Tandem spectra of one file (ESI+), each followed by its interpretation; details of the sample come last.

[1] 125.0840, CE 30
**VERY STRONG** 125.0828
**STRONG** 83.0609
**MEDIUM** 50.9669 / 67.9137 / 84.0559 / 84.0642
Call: Low-mass fragments fit 84.0559 C3H6N3+, 83.0609 C4H7N2+. Formula: undetermined. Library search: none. The spectrum may be mixed. Retention 1393 s.

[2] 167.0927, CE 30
**VERY STRONG** 125.0825 [C5H9N4+]
**MEDIUM** 167.0929 [C7H11N4O+ precursor]
Call: Ion C7H11N4O+, likely [M+H]+ of C7H10N4O; structure open. Class: Organonitrogen compounds. Retention 1393 s.
Structure candidates for C7H10N4O [M+H]+, most likely first: CC(=O)Nc1nc(C)nc(C)n1 (in silico) (9%); CC(=O)Nc1nnc(C)c(C)n1 (in silico) (7%); something else (84%)

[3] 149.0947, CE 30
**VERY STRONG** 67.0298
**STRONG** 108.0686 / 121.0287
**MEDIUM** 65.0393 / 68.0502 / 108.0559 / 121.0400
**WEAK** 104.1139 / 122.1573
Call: Low-mass fragments fit 108.0559 C5H6N3+. Formula: undetermined. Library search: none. The spectrum may be mixed. Retention 1395 s.

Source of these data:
Organism: Mus musculus
Instrument: Thermo Q Exactive HF-X Orbitrap
Method: HILIC positive mode
Genotype: wild type
Extract: acetonitrile/methanol/water 4/4/2
Treatment: fed (control)
Material: Liver
This injection: chromatography: HILIC; Merck ZIC-HILIC (2.1x100 mm, 3.5 μm)
Dataset: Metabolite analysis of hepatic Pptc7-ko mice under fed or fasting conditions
